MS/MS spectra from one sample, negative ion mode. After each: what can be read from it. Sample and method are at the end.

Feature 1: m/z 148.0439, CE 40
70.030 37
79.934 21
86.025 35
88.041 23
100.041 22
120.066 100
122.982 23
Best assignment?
Composition C5H10NO2S-; not identified further. Some main peaks are unassigned, so the spectrum may be mixed. Retention 14.9 min.

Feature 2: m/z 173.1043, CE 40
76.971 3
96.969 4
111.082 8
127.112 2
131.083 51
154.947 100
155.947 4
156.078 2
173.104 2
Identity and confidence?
Composition C6H13N4O2-; not identified further. Some main peaks are unassigned, so the spectrum may be mixed. The spectrum may be mixed. Retention 15.1 min.

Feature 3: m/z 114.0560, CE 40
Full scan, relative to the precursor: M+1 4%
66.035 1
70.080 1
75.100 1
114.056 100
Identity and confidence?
Ion C5H8NO2-, likely [M-H]- of C5H9NO2; structure open. Retention 15.1 min.

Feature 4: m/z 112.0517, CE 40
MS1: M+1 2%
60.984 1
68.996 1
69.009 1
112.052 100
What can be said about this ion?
Tentative composition C4H6N3O-. Retention 15.1 min.

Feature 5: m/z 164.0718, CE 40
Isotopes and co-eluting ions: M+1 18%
72.009 22 C2H2NO2- loss of C7H8
80.965 6
93.035 4 C6H5O- loss of C3H5NO
103.055 4 C8H7- loss of CH3NO2
120.045 5 C7H6NO- loss of C2H4O
121.029 100 C7H5O2- loss of C2H5N
147.045 63 C9H7O2- loss of NH3
164.072 31 C9H10NO2- precursor
Identity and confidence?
[M-H]- of C9H11NO2; best candidate, uncertain: Phenylalanine, NC(Cc1ccccc1)C(=O)O. Confidence 0.54. Retention 15.1 min.
Ranked candidates for C9H11NO2 [M-H]-: 0.54 Phenylalanine, NC(Cc1ccccc1)C(=O)O; 0.46 something else

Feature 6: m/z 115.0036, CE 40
59.014 33 C2H3O2- loss of C2O2
71.014 100 C3H3O2- loss of CO2
71.050 69
74.899 15
Identity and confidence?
[M-H]- of C4H4O4; a weak lead is Fumaric acid, O=C(O)C=CC(=O)O or something close to it. Confidence 0.66. The spectrum may be mixed. Retention 15.2 min.
Ranked candidates for C4H4O4 [M-H]-: 0.45 Fumaric acid, O=C(O)C=CC(=O)O; 0.55 something else

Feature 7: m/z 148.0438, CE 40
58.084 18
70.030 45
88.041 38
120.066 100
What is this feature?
Composition C5H10NO2S-; not identified further. Some main peaks are unassigned, so the spectrum may be mixed. The spectrum may be mixed. Retention 15.4 min.

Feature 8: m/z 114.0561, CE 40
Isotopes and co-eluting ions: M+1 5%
51.053 17
65.918 16
72.046 29 C3H6NO- loss of C2H2O
73.030 64 C3H5O2- loss of C2H3N
74.025 100 C2H4NO2- loss of C3H4
89.015 29
98.025 29 C4H4NO2- loss of CH4
What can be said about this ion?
Ion C5H8NO2-, likely [M-H]- of C5H9NO2; structure open. Confidence 0.88. Retention 15.5 min.
Ranked candidates for C5H9NO2 [M-H]-: 0.06 N-Methyldiacetamide, CC(=O)N(C)C(C)=O; 0.06 2-(prop-1-en-2-ylamino)acetic acid, C=C(C)NCC(=O)O; 0.03 N-hydroxy-N-prop-1-en-2-ylacetamide, C=C(C)N(O)C(C)=O; 0.03 N-(2-oxopropyl)acetamide, CC(=O)CNC(C)=O; 0.82 something else

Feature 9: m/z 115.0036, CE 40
59.014 25 C2H3O2- loss of C2O2
71.014 100 C3H3O2- loss of CO2
71.050 56
86.882 16
115.004 33 C4H3O4- precursor
Identity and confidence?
[M-H]- of C4H4O4; a weak lead is Fumaric acid, O=C(O)C=CC(=O)O or something close to it. Confidence 0.66. The spectrum may be mixed. Retention 15.5 min.
Ranked candidates for C4H4O4 [M-H]-: 0.45 Fumaric acid, O=C(O)C=CC(=O)O; 0.55 something else

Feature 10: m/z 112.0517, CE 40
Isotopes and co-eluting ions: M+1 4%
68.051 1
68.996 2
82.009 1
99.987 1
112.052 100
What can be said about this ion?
Tentative composition C4H6N3O-. Retention 15.5 min.

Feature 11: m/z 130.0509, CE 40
88.036 19
88.041 100 C3H6NO2- loss of C2H2O
130.051 72 C5H8NO3- precursor
Which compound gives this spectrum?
Ion C5H8NO3-, likely [M-H]- of C5H9NO3; structure open. Likely class: Carboxylic acids and derivatives. A better scan would help confirm this. Confidence 0.92. The spectrum may be mixed. Retention 15.5 min.
Ranked candidates for C5H9NO3 [M-H]-: 0.46 N-acetylalanine, CC(=O)NC(C)C(=O)O; 0.16 N-Acetyl-beta-alanine, CC(=O)NCCC(=O)O; 0.38 something else

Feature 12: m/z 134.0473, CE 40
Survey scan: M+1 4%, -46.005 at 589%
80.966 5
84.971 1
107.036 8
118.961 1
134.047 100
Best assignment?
Composition C5H4N5-; not identified further. Retention 15.5 min.

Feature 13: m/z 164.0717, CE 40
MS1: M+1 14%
72.009 24 C2H2NO2- loss of C7H8
80.966 4
121.029 100 C7H5O2- loss of C2H5N
136.039 4 C7H6NO2- loss of C2H4
147.045 75 C9H7O2- loss of NH3
154.088 4
155.085 4
164.072 41 C9H10NO2- precursor
Identity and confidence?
[M-H]- of C9H11NO2; best candidate, uncertain: Phenylalanine, NC(Cc1ccccc1)C(=O)O. Confidence 0.54. Retention 15.5 min.
Ranked candidates for C9H11NO2 [M-H]-: 0.54 Phenylalanine, NC(Cc1ccccc1)C(=O)O; 0.46 something else

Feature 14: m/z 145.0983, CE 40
82.952 30
83.051 35 C5H7O- loss of CH6N2O
101.061 34 C5H9O2- loss of CH4N2
145.098 100 C6H13N2O2- precursor
What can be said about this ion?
Ion C6H13N2O2-, likely [M-H]- of C6H14N2O2; structure open. Confidence 0.80. The spectrum may be mixed. Retention 15.6 min.

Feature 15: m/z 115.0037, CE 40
59.014 23 C2H3O2- loss of C2O2
71.014 100 C3H3O2- loss of CO2
71.050 59
75.092 13
Which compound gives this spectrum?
[M-H]- of C4H4O4; a weak lead is Fumaric acid, O=C(O)C=CC(=O)O or something close to it. Confidence 0.66. The spectrum may be mixed. Retention 15.7 min.
Ranked candidates for C4H4O4 [M-H]-: 0.45 Fumaric acid, O=C(O)C=CC(=O)O; 0.55 something else

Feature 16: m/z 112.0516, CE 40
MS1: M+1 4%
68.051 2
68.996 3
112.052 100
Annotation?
Ion C4H6N3O-, likely [M-H]- of C4H7N3O; structure open. Retention 15.7 min.

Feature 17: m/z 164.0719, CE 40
61.906 3
72.009 19 C2H2NO2- loss of C7H8
80.965 3
103.055 3
120.045 3
121.029 100 C7H5O2- loss of C2H5N
147.045 57 C9H7O2- loss of NH3
164.072 27 C9H10NO2- precursor
Identity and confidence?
[M-H]- of C9H11NO2; best candidate, uncertain: Phenylalanine, NC(Cc1ccccc1)C(=O)O. Confidence 0.54. Retention 15.7 min.
Ranked candidates for C9H11NO2 [M-H]-: 0.54 Phenylalanine, NC(Cc1ccccc1)C(=O)O; 0.46 something else

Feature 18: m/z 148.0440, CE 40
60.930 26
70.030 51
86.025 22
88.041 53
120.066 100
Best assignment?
Composition C5H10NO2S-; not identified further. The spectrum may be mixed. Retention 15.8 min.

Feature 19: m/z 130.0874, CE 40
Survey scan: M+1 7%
88.041 2 C3H6NO2- loss of C3H6
93.129 1
130.087 100 C6H12NO2- precursor
What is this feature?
Composition C6H12NO2-; not identified further. A better scan would help confirm this. Confidence 0.96. Retention 15.8 min.

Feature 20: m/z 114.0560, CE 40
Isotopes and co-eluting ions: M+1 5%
55.006 1
64.889 1
66.035 1 C4H4N- loss of CH4O2
80.983 1
114.056 100 C5H8NO2- precursor
Best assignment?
Ion C5H8NO2-, likely [M-H]- of C5H9NO2; structure open. Confidence 0.88. Retention 15.9 min.
Ranked candidates for C5H9NO2 [M-H]-: 0.06 2-(2-hydroxyethylamino)prop-2-enal, C=C(C=O)NCCO; 0.04 N-Allylglycine, C=CCNCC(=O)O; 0.90 something else

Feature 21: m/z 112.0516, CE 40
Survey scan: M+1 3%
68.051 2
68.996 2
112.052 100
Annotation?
Ion C4H6N3O-, likely [M-H]- of C4H7N3O; structure open. Retention 15.9 min.

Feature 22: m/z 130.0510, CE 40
58.030 16 C2H4NO- loss of C3H4O2
65.929 15
86.061 25 C4H8NO- loss of CO2
88.041 100 C3H6NO2- loss of C2H2O
130.051 36 C5H8NO3- precursor
What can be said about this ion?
[M-H]- of C5H9NO3; a weak lead is N-acetylalanine, CC(=O)NC(C)C(=O)O or something close to it. Likely class: Carboxylic acids and derivatives. Confidence 0.51. The spectrum may be mixed. Retention 15.9 min.
Ranked candidates for C5H9NO3 [M-H]-: 0.25 N-acetylalanine, CC(=O)NC(C)C(=O)O; 0.17 N-Acetyl-beta-alanine, CC(=O)NCCC(=O)O; 0.58 something else

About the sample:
Sample origin: Homo sapiens
Acquired on: Thermo Q Exactive Plus Orbitrap
Run details: material: tumor-infiltrating myeloid cells; clinical group: glioblastoma; treatment: Tumor; chromatography: HILIC; Water''s Xbridge amide (100 x 3mm, 3.5 um)
Data set: Title: Myeloid cell-derived creatine in the hypoxic niche promotes glioblastoma growth
